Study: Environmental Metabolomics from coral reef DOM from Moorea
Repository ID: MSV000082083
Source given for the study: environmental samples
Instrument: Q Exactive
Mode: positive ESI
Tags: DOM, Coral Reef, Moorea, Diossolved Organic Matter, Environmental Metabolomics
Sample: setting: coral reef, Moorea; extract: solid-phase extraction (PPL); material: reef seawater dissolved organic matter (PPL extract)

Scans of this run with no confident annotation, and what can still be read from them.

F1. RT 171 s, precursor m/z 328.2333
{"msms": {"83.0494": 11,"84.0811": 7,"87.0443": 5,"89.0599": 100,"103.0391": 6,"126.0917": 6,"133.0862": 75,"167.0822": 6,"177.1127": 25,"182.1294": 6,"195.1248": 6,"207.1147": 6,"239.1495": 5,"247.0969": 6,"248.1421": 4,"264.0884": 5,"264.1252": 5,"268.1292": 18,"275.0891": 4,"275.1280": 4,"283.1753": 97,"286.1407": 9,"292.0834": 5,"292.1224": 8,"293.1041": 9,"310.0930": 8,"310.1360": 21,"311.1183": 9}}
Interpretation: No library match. No confident formula. Small ions: 167.0822 C8H11N2O2+, 126.0917 C7H12NO+, 103.0391 C4H7O3+, 89.0599 C4H9O2+, 84.0811 C5H10N+, 83.0494 C5H7O+.

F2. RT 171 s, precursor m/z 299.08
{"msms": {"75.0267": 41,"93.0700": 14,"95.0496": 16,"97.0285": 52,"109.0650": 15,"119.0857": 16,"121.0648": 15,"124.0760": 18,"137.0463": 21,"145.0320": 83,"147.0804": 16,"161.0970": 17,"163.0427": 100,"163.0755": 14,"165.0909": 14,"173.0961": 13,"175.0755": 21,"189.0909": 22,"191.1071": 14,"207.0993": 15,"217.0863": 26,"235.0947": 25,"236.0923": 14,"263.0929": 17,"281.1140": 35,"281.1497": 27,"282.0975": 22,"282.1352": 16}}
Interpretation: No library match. No confident formula. Small ions: 147.0804 C10H11O+, 137.0463 C5H5N4O+, 124.0760 C7H10NO+, 121.0648 C8H9O+, 119.0857 C9H11+, 109.0650 C7H9O+, 97.0285 C5H5O2+, 95.0496 C6H7O+, 93.0700 C7H9+.

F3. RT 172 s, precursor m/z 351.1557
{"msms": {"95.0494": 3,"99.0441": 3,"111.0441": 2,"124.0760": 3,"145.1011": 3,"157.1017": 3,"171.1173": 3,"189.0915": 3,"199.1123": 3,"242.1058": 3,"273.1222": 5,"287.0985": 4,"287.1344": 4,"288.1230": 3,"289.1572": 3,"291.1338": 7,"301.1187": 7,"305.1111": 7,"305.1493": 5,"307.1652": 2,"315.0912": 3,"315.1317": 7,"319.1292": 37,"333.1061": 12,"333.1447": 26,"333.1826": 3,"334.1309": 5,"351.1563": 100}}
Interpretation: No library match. No confident formula. Small ions: 171.1173 C13H15+, 157.1017 C12H13+, 145.1011 C11H13+, 124.0760 C7H10NO+, 111.0441 C6H7O2+, 99.0441 C5H7O2+, 95.0494 C6H7O+.

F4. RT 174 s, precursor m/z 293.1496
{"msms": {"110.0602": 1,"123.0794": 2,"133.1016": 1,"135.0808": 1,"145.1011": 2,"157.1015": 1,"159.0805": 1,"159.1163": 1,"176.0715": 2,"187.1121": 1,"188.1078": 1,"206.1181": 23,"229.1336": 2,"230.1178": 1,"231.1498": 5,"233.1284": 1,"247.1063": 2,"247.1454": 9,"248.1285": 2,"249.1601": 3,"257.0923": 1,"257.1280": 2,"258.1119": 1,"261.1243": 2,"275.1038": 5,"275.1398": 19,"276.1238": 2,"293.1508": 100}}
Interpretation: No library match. No confident formula. Small ions: 157.1015 C12H13+, 145.1011 C11H13+.

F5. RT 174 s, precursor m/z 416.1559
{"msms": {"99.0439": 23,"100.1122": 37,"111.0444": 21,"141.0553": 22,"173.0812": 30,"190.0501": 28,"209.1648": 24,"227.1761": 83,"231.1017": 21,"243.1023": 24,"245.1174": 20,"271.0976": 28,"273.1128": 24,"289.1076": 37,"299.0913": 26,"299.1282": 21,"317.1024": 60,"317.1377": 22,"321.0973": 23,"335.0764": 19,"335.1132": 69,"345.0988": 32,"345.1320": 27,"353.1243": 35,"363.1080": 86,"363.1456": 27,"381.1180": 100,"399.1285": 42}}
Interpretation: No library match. No confident formula. Small ions: 173.0812 C8H13O4+, 141.0553 C7H9O3+, 111.0444 C6H7O2+, 100.1122 C6H14N+, 99.0439 C5H7O2+.

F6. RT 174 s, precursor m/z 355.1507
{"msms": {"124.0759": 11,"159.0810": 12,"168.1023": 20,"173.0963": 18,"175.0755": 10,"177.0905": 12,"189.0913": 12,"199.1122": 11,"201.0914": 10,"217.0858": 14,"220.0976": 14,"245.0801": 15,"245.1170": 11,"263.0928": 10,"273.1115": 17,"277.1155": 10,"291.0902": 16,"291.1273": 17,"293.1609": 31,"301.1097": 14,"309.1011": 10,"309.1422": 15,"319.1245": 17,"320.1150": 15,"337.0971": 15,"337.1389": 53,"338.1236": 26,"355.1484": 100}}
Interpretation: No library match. No confident formula. Small ions: 168.1023 C9H14NO2+, 124.0759 C7H10NO+.

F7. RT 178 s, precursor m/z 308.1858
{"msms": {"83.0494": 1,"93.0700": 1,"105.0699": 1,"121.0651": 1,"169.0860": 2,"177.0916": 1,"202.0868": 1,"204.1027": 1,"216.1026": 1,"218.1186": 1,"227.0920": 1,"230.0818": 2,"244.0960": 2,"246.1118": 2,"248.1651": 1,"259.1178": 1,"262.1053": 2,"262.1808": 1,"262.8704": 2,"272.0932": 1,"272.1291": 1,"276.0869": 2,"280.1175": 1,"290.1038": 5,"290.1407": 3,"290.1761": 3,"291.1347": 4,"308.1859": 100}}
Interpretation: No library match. No confident formula. Small ions: 121.0651 C8H9O+, 105.0699 C8H9+, 93.0700 C7H9+, 83.0494 C5H7O+.

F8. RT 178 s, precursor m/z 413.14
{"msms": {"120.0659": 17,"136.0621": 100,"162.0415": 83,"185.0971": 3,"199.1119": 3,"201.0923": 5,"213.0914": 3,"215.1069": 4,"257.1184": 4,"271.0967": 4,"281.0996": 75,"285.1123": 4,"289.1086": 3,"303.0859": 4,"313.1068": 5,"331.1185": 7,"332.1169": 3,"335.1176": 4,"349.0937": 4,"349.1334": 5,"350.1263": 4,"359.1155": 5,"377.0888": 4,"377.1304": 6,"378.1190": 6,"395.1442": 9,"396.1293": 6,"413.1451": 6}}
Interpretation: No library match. No confident formula. Small ions: 162.0415 C6H4N5O+, 136.0621 C5H6N5+, 120.0659 C4H10NO3+.

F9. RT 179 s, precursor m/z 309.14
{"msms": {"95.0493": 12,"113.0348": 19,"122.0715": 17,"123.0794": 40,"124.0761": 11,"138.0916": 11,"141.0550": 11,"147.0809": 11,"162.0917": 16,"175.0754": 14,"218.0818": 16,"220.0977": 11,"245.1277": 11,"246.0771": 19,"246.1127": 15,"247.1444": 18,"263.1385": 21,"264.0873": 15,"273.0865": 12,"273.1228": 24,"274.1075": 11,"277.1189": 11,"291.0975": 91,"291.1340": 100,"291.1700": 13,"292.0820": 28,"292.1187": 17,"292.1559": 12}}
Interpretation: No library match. No confident formula. Small ions: 138.0916 C8H12NO+, 124.0761 C7H10NO+, 122.0715 C6H8N3+, 113.0348 C4H5N2O2+, 95.0493 C6H7O+.

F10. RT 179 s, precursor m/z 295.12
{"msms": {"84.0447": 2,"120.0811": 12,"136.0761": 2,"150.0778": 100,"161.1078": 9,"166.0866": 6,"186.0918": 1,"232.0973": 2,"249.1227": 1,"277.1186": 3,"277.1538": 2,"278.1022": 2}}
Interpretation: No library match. No confident formula. Small ions: 166.0866 C9H12NO2+, 161.1078 C10H13N2+, 150.0778 C6H8N5+, 120.0811 C8H10N+.

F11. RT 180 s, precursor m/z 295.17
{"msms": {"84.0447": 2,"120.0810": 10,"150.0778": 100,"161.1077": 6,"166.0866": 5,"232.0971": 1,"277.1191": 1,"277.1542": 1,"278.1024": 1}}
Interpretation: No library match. No confident formula. Small ions: 161.1077 C10H13N2+, 150.0778 C6H8N5+, 120.0810 C8H10N+.

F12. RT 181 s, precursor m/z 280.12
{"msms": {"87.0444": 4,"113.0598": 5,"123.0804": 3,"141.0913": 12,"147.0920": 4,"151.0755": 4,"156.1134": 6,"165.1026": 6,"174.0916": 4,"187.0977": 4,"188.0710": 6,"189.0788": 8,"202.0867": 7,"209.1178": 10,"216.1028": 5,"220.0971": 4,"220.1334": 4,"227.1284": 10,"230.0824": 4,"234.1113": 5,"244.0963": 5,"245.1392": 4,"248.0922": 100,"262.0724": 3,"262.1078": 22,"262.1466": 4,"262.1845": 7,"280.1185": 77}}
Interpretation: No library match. No confident formula. Small ions: 165.1026 C9H13N2O+, 141.0913 C8H13O2+, 113.0598 C6H9O2+.

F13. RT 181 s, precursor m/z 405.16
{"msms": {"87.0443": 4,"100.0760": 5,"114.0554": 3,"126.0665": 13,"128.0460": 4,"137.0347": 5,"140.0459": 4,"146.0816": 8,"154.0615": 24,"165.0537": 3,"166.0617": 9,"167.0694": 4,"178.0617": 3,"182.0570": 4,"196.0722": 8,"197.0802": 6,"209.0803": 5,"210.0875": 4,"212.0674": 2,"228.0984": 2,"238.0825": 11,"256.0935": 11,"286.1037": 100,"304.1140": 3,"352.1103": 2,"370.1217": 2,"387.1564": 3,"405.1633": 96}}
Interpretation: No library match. No confident formula. Small ions: 154.0615 C6H8N3O2+, 146.0816 C6H12NO3+, 126.0665 C5H8N3O+.

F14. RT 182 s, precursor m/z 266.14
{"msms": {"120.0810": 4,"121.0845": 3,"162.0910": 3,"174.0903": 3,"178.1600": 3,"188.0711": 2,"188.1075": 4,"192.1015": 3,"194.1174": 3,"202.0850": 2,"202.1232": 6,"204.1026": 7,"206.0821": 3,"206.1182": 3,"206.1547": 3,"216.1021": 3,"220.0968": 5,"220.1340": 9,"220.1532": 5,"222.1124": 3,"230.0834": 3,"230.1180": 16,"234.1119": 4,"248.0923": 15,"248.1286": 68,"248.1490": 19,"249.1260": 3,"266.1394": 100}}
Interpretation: Likely calcium adduct ion: CaC11H25NO2Na+. (p = 0.53)

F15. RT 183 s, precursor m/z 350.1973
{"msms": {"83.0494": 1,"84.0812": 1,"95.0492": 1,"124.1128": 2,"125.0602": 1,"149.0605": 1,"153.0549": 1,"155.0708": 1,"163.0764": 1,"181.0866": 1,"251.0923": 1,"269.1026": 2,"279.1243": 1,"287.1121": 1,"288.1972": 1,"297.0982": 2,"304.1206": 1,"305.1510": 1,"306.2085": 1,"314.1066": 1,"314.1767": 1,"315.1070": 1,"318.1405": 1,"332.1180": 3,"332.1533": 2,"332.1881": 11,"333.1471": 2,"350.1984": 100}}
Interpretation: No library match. No confident formula. Small ions: 155.0708 C8H11O3+, 153.0549 C8H9O3+, 125.0602 C7H9O2+, 95.0492 C6H7O+, 84.0812 C5H10N+, 83.0494 C5H7O+.

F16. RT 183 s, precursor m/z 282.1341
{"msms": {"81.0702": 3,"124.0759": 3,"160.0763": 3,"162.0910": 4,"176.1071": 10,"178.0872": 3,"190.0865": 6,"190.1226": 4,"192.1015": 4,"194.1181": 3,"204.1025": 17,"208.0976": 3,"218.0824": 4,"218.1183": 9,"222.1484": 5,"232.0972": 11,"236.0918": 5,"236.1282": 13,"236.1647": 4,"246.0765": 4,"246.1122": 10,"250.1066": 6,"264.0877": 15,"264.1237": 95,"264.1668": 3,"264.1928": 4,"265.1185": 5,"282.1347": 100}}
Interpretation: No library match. No confident formula.

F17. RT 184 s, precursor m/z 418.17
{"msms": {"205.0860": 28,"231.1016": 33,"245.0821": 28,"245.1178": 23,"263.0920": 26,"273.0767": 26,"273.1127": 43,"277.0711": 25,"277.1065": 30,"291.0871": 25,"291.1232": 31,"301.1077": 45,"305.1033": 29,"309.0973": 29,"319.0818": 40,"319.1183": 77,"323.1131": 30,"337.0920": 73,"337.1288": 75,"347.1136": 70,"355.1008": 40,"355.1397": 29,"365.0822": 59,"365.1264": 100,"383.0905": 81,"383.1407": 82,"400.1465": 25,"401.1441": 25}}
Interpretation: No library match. No confident formula.

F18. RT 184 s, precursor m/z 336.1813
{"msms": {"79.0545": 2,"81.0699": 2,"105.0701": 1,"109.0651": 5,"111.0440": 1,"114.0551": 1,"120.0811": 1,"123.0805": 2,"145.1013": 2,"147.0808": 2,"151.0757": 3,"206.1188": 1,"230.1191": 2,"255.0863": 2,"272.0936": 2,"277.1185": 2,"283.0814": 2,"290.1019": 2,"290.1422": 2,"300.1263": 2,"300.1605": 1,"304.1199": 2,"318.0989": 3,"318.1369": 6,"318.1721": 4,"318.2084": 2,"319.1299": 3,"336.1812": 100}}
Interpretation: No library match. No confident formula. Small ions: 151.0757 C9H11O2+, 145.1013 C11H13+, 123.0805 C8H11O+, 120.0811 C8H10N+, 114.0551 C5H8NO2+, 111.0440 C6H7O2+, 109.0651 C7H9O+, 105.0701 C8H9+, 81.0699 C6H9+, 79.0545 C6H7+.

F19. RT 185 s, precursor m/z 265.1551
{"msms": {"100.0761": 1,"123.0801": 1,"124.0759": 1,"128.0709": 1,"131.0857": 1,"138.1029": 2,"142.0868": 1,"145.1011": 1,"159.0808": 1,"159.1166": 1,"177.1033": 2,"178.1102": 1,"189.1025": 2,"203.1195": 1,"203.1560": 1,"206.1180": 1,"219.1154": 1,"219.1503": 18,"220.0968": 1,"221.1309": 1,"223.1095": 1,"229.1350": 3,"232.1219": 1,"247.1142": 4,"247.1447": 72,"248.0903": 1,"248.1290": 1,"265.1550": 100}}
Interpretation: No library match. No confident formula.
